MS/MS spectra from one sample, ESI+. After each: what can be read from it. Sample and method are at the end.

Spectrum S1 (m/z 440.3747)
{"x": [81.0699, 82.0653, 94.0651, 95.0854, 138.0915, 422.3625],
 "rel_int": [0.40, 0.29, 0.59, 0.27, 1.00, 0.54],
 "ann": ["C6H9+", "C5H8N+", "C6H8N+", "C7H11+", "C8H12NO+", "C26H48NO3+"]}
Annotation?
Ion formula probably C26H50NO4+.

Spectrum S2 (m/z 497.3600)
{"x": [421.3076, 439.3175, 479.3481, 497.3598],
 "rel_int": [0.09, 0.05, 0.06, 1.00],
 "ann": ["C27H42NaO2+", "C27H44NaO3+", "C30H48NaO3+", "C30H50NaO4+ precursor"]}
Best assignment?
Ion formula probably C30H50NaO4+.

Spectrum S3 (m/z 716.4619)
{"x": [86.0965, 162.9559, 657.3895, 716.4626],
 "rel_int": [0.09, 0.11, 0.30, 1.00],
 "ann": ["C5H12N+", "C2H5KO4P+", "C33H63KO8P+", "C36H72KNO8P+ precursor"]}
Annotation?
Likely the lipid PC 28:0 (C36H72NO8P, [M+K]+). Another ion of the same compound would help confirm this.

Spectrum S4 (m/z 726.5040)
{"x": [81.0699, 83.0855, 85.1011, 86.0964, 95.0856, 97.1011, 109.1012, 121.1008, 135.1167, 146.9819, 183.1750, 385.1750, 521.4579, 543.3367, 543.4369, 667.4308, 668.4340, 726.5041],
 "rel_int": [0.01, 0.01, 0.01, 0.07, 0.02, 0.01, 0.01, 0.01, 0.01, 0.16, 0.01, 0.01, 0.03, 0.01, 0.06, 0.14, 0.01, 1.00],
 "ann": ["C6H9+", "C6H11+", "C6H13+", "C5H12N+", "C7H11+", "", "C8H13+", "", "", "C2H5NaO4P+", "", "C17H31NaO6P+", "C33H61O4+", "", "C33H60NaO4+", "C35H65NaO8P+", "", "C38H74NNaO8P+ precursor"]}
Which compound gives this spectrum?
Likely the lipid PC 30:1 (C38H74NO8P, [M+Na]+).

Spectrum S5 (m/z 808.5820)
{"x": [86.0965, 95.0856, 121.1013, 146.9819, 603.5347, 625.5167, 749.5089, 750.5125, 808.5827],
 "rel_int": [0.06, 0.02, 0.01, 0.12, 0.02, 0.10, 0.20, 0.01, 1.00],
 "ann": ["C5H12N+", "C7H11+", "C9H13+", "C2H5NaO4P+", "C39H71O4+", "", "C41H75NaO8P+", "", "C44H84NNaO8P+ precursor"]}
Identity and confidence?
Ion C44H84NNaO8P+, likely [M+Na]+ of C44H84NO8P; structure open. Class: Glycerophospholipids.

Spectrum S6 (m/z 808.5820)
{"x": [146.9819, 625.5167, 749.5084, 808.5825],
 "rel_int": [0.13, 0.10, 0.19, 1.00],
 "ann": ["C2H5NaO4P+", "", "C41H75NaO8P+", "C44H84NNaO8P+ precursor"]}
What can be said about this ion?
Likely the lipid PC 36:2 (C44H84NO8P, [M+Na]+).

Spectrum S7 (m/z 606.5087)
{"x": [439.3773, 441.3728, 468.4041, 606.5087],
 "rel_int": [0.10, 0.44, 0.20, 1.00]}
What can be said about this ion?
Ion formula probably C37H68NO5+. A better scan would help confirm this.

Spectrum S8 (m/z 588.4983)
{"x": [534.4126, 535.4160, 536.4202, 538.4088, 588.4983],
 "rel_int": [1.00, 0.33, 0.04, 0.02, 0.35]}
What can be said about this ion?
The ion is C37H66NO4+. A better scan would help confirm this. Much of the strong signal is not assigned to this ion.

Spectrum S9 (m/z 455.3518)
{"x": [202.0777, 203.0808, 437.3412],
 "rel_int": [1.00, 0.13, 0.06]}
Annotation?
The ion is C30H47O3+. A better scan would help confirm this.

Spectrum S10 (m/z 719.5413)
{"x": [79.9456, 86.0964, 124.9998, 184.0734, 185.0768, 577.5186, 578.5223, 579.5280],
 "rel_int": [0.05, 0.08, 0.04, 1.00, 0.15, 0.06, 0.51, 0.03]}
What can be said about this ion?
The ion is C39H77NO8P+. The selected precursor is its M+1 isotope peak.

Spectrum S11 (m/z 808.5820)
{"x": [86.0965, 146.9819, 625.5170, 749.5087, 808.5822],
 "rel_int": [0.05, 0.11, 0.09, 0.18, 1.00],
 "ann": ["C5H12N+", "C2H5NaO4P+", "", "C41H75NaO8P+", "C44H84NNaO8P+ precursor"]}
Best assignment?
Likely the lipid PC 36:2 (C44H84NO8P, [M+Na]+).

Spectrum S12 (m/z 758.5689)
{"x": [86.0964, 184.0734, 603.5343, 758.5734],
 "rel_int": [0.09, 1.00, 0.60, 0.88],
 "ann": ["C5H12N+", "C5H15NO4P+", "C39H71O4+", "C42H81NO8P+ precursor"]}
Annotation?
Ion C42H81NO8P+, likely [M+H]+ of C42H80NO8P; structure open.
Structure candidates for C42H80NO8P [M+H]+, most likely first: PE-NMe(18:1(11Z)/18:1(9Z)), CCCCCCC=CCCCCCCCCCC(=O)OCC(COP(=O)(O)OCCNC)OC(=O)CCCCCCCC=CCCCCCCCC, p=0.16; none of these, p=0.84

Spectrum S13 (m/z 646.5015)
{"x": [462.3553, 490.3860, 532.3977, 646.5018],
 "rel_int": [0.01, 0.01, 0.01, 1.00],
 "ann": ["C26H49NNaO4+", "C28H53NNaO4+", "C30H55NNaO5+", "C37H69NNaO6+ precursor"]}
Identity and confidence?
Ion formula probably C37H69NNaO6+. Another ion of the same compound would help confirm this.

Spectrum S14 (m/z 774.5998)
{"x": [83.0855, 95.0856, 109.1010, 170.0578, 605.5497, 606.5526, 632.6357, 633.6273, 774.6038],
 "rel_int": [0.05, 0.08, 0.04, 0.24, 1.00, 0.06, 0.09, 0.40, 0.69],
 "ann": ["C6H11+", "C7H11+", "C8H13+", "C4H13NO4P+", "C39H73O4+", "", "C42H82NO2+", "", "C43H85NO8P+ precursor"]}
Which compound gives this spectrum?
[M+H]+ of C43H84NO8P; a weak lead is CCCCCCC=CCCCCCCCCCCCC(=O)OC(COC(=O)CCCCCCCCCCCCCCC)COP(=O)(O)OCCN(C)C or something close to it.

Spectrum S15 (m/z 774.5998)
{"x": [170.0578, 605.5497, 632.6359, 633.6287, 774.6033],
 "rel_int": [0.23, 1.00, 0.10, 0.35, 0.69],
 "ann": ["C4H13NO4P+", "C39H73O4+", "", "", "C43H85NO8P+ precursor"]}
What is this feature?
[M+H]+ of C43H84NO8P; a weak lead is CCCCCCC=CCCCCCCCCCCCC(=O)OC(COC(=O)CCCCCCCCCCCCCCC)COP(=O)(O)OCCN(C)C or something close to it. Class: Glycerophospholipids.

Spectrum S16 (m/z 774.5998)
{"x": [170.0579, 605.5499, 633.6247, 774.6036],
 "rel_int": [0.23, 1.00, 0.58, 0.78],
 "ann": ["C4H13NO4P+", "C39H73O4+", "", "C43H85NO8P+ precursor"]}
Which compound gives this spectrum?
[M+H]+ of C43H84NO8P; a weak lead is CCCCCCC=CCCCCCCCCCCCC(=O)OC(COC(=O)CCCCCCCCCCCCCCC)COP(=O)(O)OCCN(C)C or something close to it. Class: Glycerophospholipids.

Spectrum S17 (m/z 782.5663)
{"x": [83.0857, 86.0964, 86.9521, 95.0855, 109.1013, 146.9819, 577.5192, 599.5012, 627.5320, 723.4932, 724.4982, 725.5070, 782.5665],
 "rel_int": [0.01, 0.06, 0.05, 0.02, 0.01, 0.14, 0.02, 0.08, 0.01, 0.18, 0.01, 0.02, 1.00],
 "ann": ["C6H11+", "C5H12N+", "", "C7H11+", "C8H13+", "C2H5NaO4P+", "C37H69O4+", "C37H68NaO4+", "C39H72NaO4+", "C39H73NaO8P+", "", "", "C42H82NNaO8P+ precursor"]}
What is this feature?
Ion formula probably C42H82NNaO8P+.

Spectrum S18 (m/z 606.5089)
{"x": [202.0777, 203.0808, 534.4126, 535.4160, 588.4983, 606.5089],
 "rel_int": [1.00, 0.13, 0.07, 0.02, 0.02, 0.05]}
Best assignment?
Ion formula probably C37H68NO5+. A better scan would help confirm this.

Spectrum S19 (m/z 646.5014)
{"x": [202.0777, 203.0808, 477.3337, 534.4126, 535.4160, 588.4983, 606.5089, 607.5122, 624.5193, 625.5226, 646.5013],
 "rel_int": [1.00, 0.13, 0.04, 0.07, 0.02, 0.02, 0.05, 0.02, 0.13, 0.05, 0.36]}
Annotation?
Ion formula probably C37H69NNaO6+. Another ion of the same compound would help confirm this.

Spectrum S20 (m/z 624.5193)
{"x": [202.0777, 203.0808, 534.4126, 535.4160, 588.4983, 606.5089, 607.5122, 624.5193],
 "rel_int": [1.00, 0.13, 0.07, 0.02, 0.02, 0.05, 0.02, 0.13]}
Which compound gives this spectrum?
Ion formula probably C37H70NO6+. A better scan would help confirm this.

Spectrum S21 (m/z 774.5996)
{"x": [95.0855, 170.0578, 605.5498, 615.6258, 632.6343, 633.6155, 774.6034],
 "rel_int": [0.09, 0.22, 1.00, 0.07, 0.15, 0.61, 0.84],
 "ann": ["C7H11+", "C4H13NO4P+", "C39H73O4+", "", "C42H82NO2+", "", "C43H85NO8P+ precursor"]}
Identity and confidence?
[M+H]+ of C43H84NO8P; a weak lead is CCCCCCC=CCCCCCCCCCCCC(=O)OC(COC(=O)CCCCCCCCCCCCCCC)COP(=O)(O)OCCN(C)C or something close to it. Class: Glycerophospholipids.

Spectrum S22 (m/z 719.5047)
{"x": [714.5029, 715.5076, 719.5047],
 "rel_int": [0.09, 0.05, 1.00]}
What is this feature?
Ion formula probably C38H73NO9P+. The selected precursor is its M+1 isotope peak.
